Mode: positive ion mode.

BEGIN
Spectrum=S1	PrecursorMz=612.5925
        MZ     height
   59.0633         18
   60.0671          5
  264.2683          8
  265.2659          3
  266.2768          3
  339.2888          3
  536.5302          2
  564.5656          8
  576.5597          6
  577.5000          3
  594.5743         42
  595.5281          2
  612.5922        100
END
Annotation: Tentative composition C38H78NO4+. Elutes at 434 s.

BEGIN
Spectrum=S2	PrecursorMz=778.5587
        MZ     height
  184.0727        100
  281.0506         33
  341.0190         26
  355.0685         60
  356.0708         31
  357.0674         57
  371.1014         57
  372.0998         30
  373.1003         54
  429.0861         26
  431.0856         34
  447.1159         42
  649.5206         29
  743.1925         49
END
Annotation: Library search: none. No confident formula. Precursor loses C5H7NO3 to 649.5206. Elutes at 340 s.

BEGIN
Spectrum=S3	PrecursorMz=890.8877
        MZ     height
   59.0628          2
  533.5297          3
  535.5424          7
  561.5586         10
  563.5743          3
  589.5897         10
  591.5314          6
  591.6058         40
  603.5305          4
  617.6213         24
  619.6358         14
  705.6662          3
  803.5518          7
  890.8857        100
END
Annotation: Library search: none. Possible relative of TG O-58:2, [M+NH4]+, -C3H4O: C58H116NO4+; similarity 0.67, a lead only. No confident formula. Elutes at 722 s.

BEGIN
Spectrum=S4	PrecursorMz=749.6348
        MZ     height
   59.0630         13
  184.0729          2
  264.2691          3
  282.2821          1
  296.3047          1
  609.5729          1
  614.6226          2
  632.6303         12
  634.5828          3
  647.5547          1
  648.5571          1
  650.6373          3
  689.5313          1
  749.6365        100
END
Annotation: Tentative composition C45H85N2O6+. Another ion of the same compound would help confirm this. Elutes at 542 s.

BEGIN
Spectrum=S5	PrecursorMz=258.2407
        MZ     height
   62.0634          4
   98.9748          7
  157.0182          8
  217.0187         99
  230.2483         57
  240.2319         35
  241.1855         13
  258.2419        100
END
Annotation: Ion C15H32NO2+, likely [M+H]+ of C15H31NO2; structure open. Elutes at 84 s.

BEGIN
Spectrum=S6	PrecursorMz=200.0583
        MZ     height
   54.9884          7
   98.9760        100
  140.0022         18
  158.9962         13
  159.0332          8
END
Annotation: Likely calcium adduct ion: CaC7H14NO3+. Elutes at 76 s.

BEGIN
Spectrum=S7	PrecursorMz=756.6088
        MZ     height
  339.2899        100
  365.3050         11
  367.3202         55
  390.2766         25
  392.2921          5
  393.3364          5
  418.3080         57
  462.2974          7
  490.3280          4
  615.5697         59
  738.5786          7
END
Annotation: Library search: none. Ranked ion formulas (unconfirmed): C47H82NO6+ 0.24. Elutes at 473 s.

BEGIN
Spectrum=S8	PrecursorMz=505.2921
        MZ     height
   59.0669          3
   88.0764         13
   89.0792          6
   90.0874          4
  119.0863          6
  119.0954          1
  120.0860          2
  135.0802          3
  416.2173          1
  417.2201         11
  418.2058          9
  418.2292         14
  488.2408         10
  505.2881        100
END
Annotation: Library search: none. No confident formula. Low-mass fragments fit 119.0863 C9H11+, 88.0764 C4H10NO+. Elutes at 44 s.

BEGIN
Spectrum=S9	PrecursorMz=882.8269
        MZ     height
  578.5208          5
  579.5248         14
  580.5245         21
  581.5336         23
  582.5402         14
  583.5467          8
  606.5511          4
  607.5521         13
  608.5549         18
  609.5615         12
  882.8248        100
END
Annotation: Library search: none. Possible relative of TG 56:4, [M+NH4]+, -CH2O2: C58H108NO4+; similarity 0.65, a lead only. No confident formula. Elutes at 653 s.

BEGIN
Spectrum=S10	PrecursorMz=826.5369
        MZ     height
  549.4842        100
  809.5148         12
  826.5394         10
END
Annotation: Tentatively the lipid PI 32:1 (C41H77O13P, [M+NH4]+). Elutes at 308 s.
Peak formulas, by exact mass: m/z 809.5148 C41H78O13P+ (loss of NH3); m/z 826.5394 precursor

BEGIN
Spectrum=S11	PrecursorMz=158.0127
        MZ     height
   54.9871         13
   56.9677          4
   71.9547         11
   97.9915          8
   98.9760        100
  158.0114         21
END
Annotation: Likely inorganic or metal-containing ion. Elutes at 587 s.

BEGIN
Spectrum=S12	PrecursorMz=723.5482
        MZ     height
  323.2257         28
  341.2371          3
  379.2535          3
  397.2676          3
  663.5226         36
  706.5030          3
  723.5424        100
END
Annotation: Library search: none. Ranked ion formulas (unconfirmed): C41H75N2O8+ 0.09. Elutes at 537 s.

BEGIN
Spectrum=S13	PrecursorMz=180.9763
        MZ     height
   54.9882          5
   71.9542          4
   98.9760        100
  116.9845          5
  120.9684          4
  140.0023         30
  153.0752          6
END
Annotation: Likely inorganic or metal-containing ion. Elutes at 270 s.

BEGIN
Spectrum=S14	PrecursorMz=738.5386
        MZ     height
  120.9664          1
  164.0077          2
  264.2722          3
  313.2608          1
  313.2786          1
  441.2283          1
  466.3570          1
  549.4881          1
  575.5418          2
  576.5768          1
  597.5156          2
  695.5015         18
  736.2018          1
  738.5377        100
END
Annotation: Ion C40H78NNaO7P+, likely [M+Na]+ of C40H78NO7P; structure open. Likely class: Glycerophospholipids. Elutes at 457 s.
Peak formulas, by exact mass: m/z 164.0077 C2H8NNaO4P+; m/z 695.5015 C38H73NaO7P+ (loss of C2H5N); m/z 738.5377 precursor

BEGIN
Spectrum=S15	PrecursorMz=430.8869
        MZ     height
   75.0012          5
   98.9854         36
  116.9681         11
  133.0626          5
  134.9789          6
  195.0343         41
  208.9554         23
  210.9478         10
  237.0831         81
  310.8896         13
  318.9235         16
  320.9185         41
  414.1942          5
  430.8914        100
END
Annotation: Likely inorganic or metal-containing ion. Elutes at 55 s.

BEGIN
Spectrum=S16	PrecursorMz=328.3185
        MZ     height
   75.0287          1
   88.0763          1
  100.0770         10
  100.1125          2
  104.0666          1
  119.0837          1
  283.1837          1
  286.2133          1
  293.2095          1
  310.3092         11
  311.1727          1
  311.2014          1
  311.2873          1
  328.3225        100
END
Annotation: Tentative composition C20H42NO2+. A better scan would help confirm this. Elutes at 155 s.
Peak formulas, by exact mass: m/z 88.0763 C4H10NO+; m/z 100.0770 C5H10NO+; m/z 100.1125 C6H14N+; m/z 310.3092 C20H40NO+ (loss of H2O); m/z 328.3225 precursor

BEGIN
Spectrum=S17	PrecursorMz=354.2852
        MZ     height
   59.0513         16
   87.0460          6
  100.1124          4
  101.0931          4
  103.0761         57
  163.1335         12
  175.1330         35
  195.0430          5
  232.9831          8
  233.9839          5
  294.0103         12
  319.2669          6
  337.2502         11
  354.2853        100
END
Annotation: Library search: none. No confident formula. Low-mass fragments fit 163.1335 C8H19O3+, 103.0761 C5H11O2+, 100.1124 C6H14N+. Elutes at 587 s.

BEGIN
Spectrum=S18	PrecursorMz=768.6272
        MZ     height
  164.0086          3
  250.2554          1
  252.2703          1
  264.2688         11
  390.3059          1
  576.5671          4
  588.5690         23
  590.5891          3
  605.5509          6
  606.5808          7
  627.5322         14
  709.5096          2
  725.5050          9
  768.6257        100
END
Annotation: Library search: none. No confident formula. Precursor loses C6H10O5 to 606.5808, C6H12O6 to 588.5690. Elutes at 453 s.

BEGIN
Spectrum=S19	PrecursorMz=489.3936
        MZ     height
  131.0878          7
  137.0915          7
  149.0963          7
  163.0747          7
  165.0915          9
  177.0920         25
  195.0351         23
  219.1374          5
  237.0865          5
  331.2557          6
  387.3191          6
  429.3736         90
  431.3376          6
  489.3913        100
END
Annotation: Tentative composition C31H53O4+. A better scan would help confirm this. Elutes at 348 s.
Peak formulas, by exact mass: m/z 149.0963 C10H13O+; m/z 163.0747 C10H11O2+; m/z 165.0915 C10H13O2+; m/z 177.0920 C11H13O2+; m/z 219.1374 C14H19O2+; m/z 429.3736 C29H49O2+ (loss of C2H4O2); m/z 489.3913 precursor

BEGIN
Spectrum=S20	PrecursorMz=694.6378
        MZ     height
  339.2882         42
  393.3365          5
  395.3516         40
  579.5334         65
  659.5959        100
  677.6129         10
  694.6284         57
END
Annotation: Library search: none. No confident formula. Elutes at 541 s.

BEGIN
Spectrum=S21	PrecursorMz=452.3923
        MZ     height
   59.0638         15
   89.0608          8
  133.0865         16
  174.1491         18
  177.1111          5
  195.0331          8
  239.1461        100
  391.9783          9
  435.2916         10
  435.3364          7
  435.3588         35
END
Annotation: Tentative composition C24H54NO6+. The call may need more than this one scan. Elutes at 251 s.

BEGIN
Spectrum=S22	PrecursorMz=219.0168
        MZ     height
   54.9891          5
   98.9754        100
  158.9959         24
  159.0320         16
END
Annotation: Likely metal adduct ion. Elutes at 73 s.

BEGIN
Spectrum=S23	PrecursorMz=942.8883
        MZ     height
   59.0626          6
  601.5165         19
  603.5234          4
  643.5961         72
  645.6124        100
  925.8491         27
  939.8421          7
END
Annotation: Tentative composition C61H116NO5+. Elutes at 682 s.

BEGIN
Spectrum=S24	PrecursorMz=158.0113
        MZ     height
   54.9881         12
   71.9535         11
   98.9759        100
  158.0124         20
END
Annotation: Likely inorganic or metal-containing ion. Elutes at 896 s.

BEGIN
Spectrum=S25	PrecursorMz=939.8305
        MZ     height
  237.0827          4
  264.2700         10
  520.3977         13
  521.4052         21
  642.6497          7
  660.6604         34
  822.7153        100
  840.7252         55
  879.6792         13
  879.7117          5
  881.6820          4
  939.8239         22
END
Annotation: Probably HexCer 50:2;O2, C56H107NO8, as [M+NH4]+. Elutes at 532 s.
Peak formulas, by exact mass: m/z 264.2700 C18H34N+; m/z 521.4052 C28H57O8+; m/z 822.7153 C50H96NO7+ (loss of C6H15NO); m/z 840.7252 C50H98NO8+ (loss of C6H13N)

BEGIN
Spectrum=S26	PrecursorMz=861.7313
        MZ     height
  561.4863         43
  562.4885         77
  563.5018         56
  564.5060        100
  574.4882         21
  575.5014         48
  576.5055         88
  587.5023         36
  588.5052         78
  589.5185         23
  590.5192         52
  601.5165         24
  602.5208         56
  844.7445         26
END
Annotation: Tentative composition C57H97O5+. Elutes at 623 s.

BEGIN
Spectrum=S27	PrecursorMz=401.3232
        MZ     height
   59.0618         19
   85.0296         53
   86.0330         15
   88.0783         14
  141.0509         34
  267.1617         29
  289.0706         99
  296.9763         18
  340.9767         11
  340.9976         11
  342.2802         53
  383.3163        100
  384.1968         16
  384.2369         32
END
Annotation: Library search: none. No confident formula. Precursor loses H2O to 383.3163. Low-mass fragments fit 85.0296 C4H5O2+. Elutes at 122 s.

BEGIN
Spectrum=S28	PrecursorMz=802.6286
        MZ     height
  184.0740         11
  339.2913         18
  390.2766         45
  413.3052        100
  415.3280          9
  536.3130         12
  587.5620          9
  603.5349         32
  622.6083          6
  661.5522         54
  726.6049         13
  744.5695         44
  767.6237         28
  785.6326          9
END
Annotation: Tentative composition C45H89NO8P+. Elutes at 429 s.
Peak formulas, by exact mass: m/z 184.0740 C5H15NO4P+; m/z 339.2913 C21H39O3+; m/z 390.2766 C20H41NO4P+; m/z 587.5620 C36H75O5+; m/z 603.5349 C39H71O4+ (loss of C6H18NO4P); m/z 661.5522 C38H78O6P+ (loss of C7H11NO2); m/z 726.6049 C39H85NO8P+ (loss of C6H4)

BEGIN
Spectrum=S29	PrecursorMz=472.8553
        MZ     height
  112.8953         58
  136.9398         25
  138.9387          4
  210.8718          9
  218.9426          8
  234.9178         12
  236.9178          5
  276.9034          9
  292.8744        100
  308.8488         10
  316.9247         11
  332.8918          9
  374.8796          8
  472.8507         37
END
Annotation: Likely inorganic or metal-containing ion. Elutes at 25 s.

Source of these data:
Organism: Mus musculus
Treatment: high-fat diet (54% kcal lard)
Strain: BTBR
Time: 36 weeks of age
Material: sciatic nerve
Genotype: wild type
Method: QTOF positive mode
Data set: Metabolomics Workbench ST000780 - GNPS - High fat diet and sciatic nerves functions
Accession: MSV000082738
